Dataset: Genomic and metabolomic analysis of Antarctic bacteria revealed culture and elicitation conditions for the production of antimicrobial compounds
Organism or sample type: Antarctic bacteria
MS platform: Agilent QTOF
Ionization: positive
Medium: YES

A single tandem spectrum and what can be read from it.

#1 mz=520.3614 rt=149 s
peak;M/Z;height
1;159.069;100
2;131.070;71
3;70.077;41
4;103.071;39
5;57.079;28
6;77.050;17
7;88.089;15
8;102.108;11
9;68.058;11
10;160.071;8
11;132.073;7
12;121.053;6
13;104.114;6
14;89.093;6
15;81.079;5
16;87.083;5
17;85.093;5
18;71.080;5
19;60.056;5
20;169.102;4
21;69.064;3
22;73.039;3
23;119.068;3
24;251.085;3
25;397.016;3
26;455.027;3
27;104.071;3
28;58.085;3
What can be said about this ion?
Best ion formula, uncertain: C30H50NO6+.
